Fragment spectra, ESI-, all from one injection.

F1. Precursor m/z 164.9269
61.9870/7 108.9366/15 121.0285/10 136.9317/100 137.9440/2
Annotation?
Reads as inorganic or metal-containing ion. Estimated probability 0.80. The spectrum may be mixed. Retention 432 s. Collision energy 30.

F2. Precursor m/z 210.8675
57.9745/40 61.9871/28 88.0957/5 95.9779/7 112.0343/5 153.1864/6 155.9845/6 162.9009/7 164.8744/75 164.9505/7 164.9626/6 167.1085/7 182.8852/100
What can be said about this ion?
Reads as inorganic or metal-containing ion. Estimated probability 0.80. Retention 433 s. Collision energy 30.

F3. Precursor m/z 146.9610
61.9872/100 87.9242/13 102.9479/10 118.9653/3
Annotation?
Reads as inorganic or metal-containing ion. Estimated probability 0.80. The spectrum may be mixed. Retention 446 s. Collision energy 30.

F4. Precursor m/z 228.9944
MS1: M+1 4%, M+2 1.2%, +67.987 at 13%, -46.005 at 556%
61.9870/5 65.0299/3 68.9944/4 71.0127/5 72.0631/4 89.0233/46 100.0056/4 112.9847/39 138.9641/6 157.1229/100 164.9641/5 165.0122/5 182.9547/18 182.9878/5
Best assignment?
The ion is C4H3F6O4-. This scan alone may not settle the call. Much of the strong signal is not assigned to this ion. Retention 442 s. Collision energy 30.

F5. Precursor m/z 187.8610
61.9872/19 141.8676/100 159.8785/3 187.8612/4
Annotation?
Reads as inorganic or metal-containing ion. Estimated probability 0.80. Retention 434 s. Collision energy 30.

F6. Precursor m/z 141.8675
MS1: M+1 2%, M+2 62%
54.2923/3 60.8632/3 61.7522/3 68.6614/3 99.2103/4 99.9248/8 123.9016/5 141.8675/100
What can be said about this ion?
Reads as inorganic or metal-containing ion. This scan alone may not settle the call. Estimated probability 0.78. Retention 434 s. Collision energy 30.

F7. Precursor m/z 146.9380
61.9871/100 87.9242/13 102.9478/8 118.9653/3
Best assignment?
Reads as inorganic or metal-containing ion. This scan alone may not settle the call. Estimated probability 0.78. The spectrum may be mixed. Retention 442 s. Collision energy 30.

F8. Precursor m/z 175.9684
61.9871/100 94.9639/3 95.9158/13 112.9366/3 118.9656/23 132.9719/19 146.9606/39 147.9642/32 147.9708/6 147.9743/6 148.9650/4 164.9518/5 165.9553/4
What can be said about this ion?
Reads as inorganic or metal-containing ion. Estimated probability 0.80. The spectrum may be mixed. Retention 438 s. Collision energy 30.

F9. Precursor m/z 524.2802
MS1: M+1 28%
59.0125/25 70.9223/18 78.9579/100(O3P-) 113.0976/19(C7H13O-) 127.9311/20 152.9956/24(C3H6O5P-) 164.9377/32 196.0380/40(C5H11NO5P-) 267.3162/21 341.3231/24 524.2795/25(C27H43NO7P- (precursor))
Identity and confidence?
Best ion formula, uncertain: C27H43NO7P-. Estimated probability 0.51. Retention 439 s. Collision energy 30.
Structure candidates for C27H44NO7P [M-H]-, most likely first: GP-NAE 22:6, CCC=CCC=CCC=CCC=CCC=CCC=CCCC(=O)NCCOP(=O)(O)OCC(O)CO (0.28) | CCCCCCCCCC=CC=CC=CC=CC=CC=CC(=O)C(CN)OP(=O)(O)OCC(O)CO (0.03) | none of these (0.69)

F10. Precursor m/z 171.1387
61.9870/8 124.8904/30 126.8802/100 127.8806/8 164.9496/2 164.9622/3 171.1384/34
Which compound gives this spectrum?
Ion C10H19O2-, likely [M-H]- of C10H20O2; structure open. Much of the strong signal is not assigned to this ion. The spectrum may be mixed. Retention 443 s. Collision energy 30.

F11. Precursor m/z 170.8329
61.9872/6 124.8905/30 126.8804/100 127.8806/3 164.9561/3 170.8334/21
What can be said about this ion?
Reads as inorganic or metal-containing ion. Estimated probability 0.80. The spectrum may be mixed. Retention 442 s. Collision energy 30.

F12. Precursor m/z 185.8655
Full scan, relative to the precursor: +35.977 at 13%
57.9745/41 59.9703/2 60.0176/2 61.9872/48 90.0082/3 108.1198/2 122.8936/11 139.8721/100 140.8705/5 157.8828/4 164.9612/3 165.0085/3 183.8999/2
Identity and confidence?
Reads as inorganic or metal-containing ion. Estimated probability 0.80. Retention 442 s. Collision energy 30.

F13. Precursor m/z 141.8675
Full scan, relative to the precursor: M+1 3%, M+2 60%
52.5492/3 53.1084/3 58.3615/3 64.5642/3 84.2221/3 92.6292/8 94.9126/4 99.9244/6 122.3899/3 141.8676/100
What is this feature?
Reads as inorganic or metal-containing ion. This scan alone may not settle the call. Estimated probability 0.78. Retention 441 s. Collision energy 30.

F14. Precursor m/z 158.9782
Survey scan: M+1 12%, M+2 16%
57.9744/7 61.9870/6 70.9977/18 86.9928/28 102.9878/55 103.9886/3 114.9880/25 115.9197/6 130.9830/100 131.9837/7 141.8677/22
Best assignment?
Neutral losses: CO to 130.9830, CO2 to 114.9880. No formula scored well. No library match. Retention 447 s. Collision energy 30.

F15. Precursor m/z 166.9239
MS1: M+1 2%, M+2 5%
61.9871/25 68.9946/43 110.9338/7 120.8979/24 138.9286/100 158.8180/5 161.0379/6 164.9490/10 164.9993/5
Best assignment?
Reads as inorganic or metal-containing ion. Estimated probability 0.80. Retention 449 s. Collision energy 30.

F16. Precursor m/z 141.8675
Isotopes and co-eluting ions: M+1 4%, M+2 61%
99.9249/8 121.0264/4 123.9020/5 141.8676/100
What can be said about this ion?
Reads as inorganic or metal-containing ion. This scan alone may not settle the call. Estimated probability 0.78. Retention 449 s. Collision energy 30.

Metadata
Organism: Homo sapiens
MS platform: Thermo Q Exactive Orbitrap
Time: 24 h
Treatment: normoxia (control)
Strain: T24 bladder cancer cell line
Material: cultured cells
Method: negative mode, reversed phase
Sample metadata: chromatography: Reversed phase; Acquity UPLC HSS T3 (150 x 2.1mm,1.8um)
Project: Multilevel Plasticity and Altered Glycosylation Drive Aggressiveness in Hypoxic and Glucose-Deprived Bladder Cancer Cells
